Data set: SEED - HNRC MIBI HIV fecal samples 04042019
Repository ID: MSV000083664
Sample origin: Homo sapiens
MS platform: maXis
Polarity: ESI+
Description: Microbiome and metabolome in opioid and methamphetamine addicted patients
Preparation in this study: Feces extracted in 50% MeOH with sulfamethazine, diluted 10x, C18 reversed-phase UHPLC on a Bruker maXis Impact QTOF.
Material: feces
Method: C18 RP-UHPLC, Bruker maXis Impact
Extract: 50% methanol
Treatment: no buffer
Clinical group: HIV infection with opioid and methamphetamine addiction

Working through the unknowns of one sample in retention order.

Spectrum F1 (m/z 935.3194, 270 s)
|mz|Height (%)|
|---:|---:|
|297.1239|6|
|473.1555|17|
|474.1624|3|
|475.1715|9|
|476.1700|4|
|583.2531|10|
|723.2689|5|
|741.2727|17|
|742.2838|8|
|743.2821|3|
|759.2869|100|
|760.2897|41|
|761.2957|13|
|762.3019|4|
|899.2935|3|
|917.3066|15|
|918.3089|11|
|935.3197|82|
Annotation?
Precursor loses H2O to 917.3066, C6H8O6 to 759.2869.

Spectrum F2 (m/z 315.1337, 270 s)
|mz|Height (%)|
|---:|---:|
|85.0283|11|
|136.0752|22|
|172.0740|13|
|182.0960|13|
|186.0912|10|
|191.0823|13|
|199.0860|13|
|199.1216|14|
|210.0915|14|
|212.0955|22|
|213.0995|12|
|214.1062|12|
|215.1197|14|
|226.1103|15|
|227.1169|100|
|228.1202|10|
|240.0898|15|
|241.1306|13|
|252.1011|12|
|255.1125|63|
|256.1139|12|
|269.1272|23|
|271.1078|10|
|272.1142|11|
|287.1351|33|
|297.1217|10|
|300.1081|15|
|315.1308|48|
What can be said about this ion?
Likely formula C17H18N2O4 ([M+H]+, ion C17H19N2O4+).
Ranked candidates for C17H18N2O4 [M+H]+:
- C=CC1=C(C)C(=O)NC1=Cc1[nH]c(C=O)c(CCC(=O)O)c1C, p=18%
- C=CC1=C(C)C(=Cc2[nH]c(C=O)c(CCC(=O)O)c2C)NC1=O, p=9%
- none of these, p=73%
Peak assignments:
- 85.0283 = C4H5O2+
- 136.0752 = C8H10NO+
- 182.0960 = C13H12N+
- 186.0912 = C12H12NO+
- 199.0860 = C12H11N2O+
- 199.1216 = C13H15N2+
- 210.0915 = C14H12NO+
- 213.0995 = C10H15NO4+•
- 226.1103 = C14H14N2O+•
- 227.1169 = C14H15N2O+
- 252.1011 = C16H14NO2+
- 255.1125 = C15H15N2O2+
- 269.1272 = C16H17N2O2+
- 271.1078 = C15H15N2O3+
- 272.1142 = C15H16N2O3+•
- 297.1217 = C17H17N2O3+
- 300.1081 = C16H16N2O4+•
- 315.1308 = C17H19N2O4+ precursor

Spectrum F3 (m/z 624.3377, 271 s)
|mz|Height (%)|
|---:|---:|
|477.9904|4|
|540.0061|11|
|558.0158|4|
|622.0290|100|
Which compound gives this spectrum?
Ion formula probably C32H50NO11+. The call may need more than this one scan. Some main peaks are unassigned, so the spectrum may be mixed.

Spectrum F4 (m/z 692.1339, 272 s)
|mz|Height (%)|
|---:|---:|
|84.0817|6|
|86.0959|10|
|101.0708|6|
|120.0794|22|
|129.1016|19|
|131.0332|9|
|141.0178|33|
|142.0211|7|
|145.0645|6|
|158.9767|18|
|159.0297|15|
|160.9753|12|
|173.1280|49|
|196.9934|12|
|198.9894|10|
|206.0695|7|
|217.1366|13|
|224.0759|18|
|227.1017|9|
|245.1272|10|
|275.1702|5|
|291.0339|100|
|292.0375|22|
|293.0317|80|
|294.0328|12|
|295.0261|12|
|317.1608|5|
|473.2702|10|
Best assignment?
By mass alone: 173.1280 C8H17N2O2+, 101.0708 C4H9N2O+, 86.0959 C5H12N+.

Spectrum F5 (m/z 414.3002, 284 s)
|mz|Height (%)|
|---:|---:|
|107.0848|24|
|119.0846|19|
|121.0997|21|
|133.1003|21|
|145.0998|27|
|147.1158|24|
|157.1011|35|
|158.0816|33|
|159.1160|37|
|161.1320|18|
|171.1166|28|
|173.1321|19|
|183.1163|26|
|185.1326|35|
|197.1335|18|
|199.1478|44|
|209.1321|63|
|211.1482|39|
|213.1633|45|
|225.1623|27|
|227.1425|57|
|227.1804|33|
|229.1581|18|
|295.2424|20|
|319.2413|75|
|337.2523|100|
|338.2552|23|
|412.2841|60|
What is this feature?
Likely formula C26H43NO5 ([M+H-2H2O]+, ion C26H40NO3+). Likely class: Steroids and steroid derivatives.
Peak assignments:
- 107.0848 = C8H11+
- 119.0846 = C9H11+
- 121.0997 = C9H13+
- 133.1003 = C10H13+
- 145.0998 = C11H13+
- 147.1158 = C11H15+
- 157.1011 = C12H13+
- 159.1160 = C12H15+
- 161.1320 = C12H17+
- 171.1166 = C13H15+
- 173.1321 = C13H17+
- 183.1163 = C14H15+
- 185.1326 = C14H17+
- 199.1478 = C15H19+
- 209.1321 = C16H17+
- 211.1482 = C16H19+
- 213.1633 = C16H21+
- 225.1623 = C17H21+
- 227.1425 = C16H19O+
- 229.1581 = C16H21O+
- 295.2424 = C22H31+
- 319.2413 = C24H31+
- 337.2523 = C24H33O+

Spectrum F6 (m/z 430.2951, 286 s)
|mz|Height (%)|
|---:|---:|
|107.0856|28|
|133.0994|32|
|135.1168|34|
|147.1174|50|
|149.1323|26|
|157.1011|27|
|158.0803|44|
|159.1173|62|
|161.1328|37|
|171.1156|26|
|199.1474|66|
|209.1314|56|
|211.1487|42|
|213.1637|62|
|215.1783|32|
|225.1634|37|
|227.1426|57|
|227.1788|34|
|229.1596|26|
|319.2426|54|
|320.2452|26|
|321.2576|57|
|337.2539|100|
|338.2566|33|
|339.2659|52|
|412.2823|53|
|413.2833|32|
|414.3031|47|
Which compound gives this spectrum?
Composition C26H40NO4+; not identified further.
Peak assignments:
- 107.0856 = C8H11+
- 135.1168 = C10H15+
- 149.1323 = C11H17+
- 157.1011 = C12H13+
- 158.0803 = C7H12NO3+
- 161.1328 = C12H17+
- 171.1156 = C13H15+
- 199.1474 = C15H19+
- 209.1314 = C16H17+
- 213.1637 = C16H21+
- 215.1783 = C16H23+
- 225.1634 = C17H21+
- 227.1426 = C16H19O+
- 227.1788 = C17H23+
- 321.2576 = C24H33+
- 339.2659 = C24H35O+
- 412.2823 = C26H38NO3+

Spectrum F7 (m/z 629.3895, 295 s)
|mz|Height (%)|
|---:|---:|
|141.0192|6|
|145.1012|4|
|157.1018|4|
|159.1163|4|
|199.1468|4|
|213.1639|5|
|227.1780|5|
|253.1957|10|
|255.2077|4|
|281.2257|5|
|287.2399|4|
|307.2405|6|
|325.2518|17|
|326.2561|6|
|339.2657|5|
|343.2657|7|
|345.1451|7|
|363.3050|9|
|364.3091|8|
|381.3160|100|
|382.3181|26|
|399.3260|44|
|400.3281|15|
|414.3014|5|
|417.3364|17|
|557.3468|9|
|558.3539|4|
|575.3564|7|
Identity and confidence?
Likely formula C33H56O11 ([M+H]+, ion C33H57O11+). Some main peaks are unassigned, so the spectrum may be mixed.

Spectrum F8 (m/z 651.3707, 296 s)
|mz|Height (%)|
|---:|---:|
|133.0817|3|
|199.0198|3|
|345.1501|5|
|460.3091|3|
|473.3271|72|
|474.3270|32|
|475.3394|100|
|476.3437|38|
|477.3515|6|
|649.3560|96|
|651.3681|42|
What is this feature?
Composition C33H56NaO11+; not identified further. This ion alone may not settle the call.

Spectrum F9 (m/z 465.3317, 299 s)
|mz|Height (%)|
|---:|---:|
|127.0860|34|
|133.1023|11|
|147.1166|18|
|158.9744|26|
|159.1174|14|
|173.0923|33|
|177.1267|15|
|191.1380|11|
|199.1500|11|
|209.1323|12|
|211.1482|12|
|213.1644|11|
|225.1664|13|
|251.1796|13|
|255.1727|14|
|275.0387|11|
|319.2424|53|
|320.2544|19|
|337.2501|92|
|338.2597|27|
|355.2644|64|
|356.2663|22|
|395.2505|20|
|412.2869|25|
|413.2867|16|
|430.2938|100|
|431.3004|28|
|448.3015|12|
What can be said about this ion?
[M+NH4]+ of C26H41NO5; best candidate, uncertain: 7-oxo-glycolithocholate, CC(CCC(=O)NCC(=O)O)C1CCC2C3C(=O)CC4CC(O)CCC4(C)C3CCC12C.
Ranked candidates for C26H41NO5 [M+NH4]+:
- 7-oxo-glycolithocholate, CC(CCC(=O)NCC(=O)O)C1CCC2C3C(=O)CC4CC(O)CCC4(C)C3CCC12C, p=52%
- none of these, p=48%
Peak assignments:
- 127.0860 = C6H11N2O+
- 147.1166 = C11H15+
- 173.0923 = C7H13N2O3+
- 177.1267 = C12H17O+
- 191.1380 = C8H19N2O3+
- 209.1323 = C16H17+
- 211.1482 = C16H19+
- 251.1796 = C19H23+
- 255.1727 = C18H23O+
- 319.2424 = C24H31+
- 337.2501 = C24H33O+
- 338.2597 = C24H34O+•
- 395.2505 = C21H35N2O5+
- 430.2938 = C26H40NO4+
- 431.3004 = C26H41NO4+•

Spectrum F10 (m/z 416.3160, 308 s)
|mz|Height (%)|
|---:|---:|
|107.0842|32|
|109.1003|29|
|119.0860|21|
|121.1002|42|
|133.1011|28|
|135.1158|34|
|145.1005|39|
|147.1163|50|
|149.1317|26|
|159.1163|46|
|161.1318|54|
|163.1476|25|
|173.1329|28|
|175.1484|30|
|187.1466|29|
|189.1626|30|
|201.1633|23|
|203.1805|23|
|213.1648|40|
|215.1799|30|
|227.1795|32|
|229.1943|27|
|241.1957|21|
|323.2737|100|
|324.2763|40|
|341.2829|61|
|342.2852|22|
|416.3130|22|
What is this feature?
Composition C26H42NO3+; not identified further. Likely class: Steroids and steroid derivatives.
Peak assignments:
- 107.0842 = C8H11+
- 109.1003 = C8H13+
- 119.0860 = C9H11+
- 121.1002 = C9H13+
- 133.1011 = C10H13+
- 135.1158 = C10H15+
- 145.1005 = C11H13+
- 147.1163 = C11H15+
- 149.1317 = C11H17+
- 159.1163 = C12H15+
- 161.1318 = C12H17+
- 163.1476 = C12H19+
- 175.1484 = C13H19+
- 187.1466 = C14H19+
- 189.1626 = C14H21+
- 201.1633 = C15H21+
- 227.1795 = C17H23+
- 229.1943 = C17H25+
- 341.2829 = C24H37O+
- 416.3130 = C26H42NO3+ precursor

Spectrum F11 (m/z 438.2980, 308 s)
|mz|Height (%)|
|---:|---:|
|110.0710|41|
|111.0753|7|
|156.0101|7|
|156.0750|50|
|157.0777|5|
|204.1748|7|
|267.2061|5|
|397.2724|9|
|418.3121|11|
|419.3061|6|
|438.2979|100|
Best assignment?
Composition C26H41NNaO3+; not identified further. This ion alone may not settle the call.

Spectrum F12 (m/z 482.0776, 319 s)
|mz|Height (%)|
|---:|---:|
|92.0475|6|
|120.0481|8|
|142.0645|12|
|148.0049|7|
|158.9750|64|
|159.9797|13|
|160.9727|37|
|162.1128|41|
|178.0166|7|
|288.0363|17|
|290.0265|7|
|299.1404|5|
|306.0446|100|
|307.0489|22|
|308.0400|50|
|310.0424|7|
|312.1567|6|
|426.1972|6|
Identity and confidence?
Precursor loses C6H8O6 to 306.0446. By mass alone: 142.0645 C10H8N+.

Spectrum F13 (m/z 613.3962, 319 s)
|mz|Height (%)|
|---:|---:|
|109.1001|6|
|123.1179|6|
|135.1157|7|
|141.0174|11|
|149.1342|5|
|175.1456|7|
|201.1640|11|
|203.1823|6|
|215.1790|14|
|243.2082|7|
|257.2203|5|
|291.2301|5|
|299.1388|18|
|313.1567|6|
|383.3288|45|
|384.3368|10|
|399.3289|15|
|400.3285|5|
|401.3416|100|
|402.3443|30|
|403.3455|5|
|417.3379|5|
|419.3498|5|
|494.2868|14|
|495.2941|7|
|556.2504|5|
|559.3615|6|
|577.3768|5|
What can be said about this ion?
Likely formula C33H56O10 ([M+H]+, ion C33H57O10+). A better scan would help confirm this.
Ranked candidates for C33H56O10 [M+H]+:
- cholestane-3,7,12,25-tetrol-3-glucuronide, CC(CCCC(C)(C)O)C1CCC2C3C(O)CC4CC(OC5OC(C(=O)O)C(O)C(O)C5O)CCC4(C)C3CC(O)C12C, p=33%
- CC(C)CC(CC(C)C1CCC2C3C(O)CC4CC(O)CCC4(C)C3CC(O)C12C)OC1OC(C(=O)O)C(O)C(O)C1O, p=4%
- none of these, p=63%
Peak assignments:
- 109.1001 = C8H13+
- 135.1157 = C10H15+
- 141.0174 = C6H5O4+
- 201.1640 = C15H21+
- 215.1790 = C16H23+
- 291.2301 = C19H31O2+
- 313.1567 = C23H21O+
- 383.3288 = C27H43O+
- 384.3368 = C27H44O+•
- 401.3416 = C27H45O2+
- 419.3498 = C27H47O3+
- 494.2868 = C27H42O8+•
- 495.2941 = C27H43O8+
- 559.3615 = C33H51O7+

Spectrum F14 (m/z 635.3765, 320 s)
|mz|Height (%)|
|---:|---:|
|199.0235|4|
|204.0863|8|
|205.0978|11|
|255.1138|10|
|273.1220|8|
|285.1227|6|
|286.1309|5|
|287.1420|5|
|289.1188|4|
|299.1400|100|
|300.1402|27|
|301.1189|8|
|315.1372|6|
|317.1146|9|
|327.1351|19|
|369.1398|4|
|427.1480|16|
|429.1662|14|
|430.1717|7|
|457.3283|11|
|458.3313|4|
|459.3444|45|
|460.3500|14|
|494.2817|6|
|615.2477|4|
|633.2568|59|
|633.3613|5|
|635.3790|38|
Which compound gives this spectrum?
Ion formula probably C33H56NaO10+. Likely class: Steroids and steroid derivatives.
Peak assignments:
- 199.0235 = C8H7O6+
- 287.1420 = C21H19O+
- 315.1372 = C22H19O2+
- 635.3790 = C33H56NaO10+ precursor

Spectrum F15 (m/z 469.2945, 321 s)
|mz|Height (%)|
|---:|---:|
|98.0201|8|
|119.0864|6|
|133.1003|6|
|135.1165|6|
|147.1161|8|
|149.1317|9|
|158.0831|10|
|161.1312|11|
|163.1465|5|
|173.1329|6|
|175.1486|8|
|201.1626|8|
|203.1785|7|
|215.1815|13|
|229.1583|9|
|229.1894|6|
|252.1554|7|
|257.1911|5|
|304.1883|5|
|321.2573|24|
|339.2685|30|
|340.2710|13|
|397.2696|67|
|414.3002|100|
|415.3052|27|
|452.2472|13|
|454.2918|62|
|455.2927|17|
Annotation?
By mass alone: 161.1312 C12H17+, 149.1317 C11H17+, 147.1161 C11H15+, 135.1165 C10H15+, 133.1003 C10H13+.
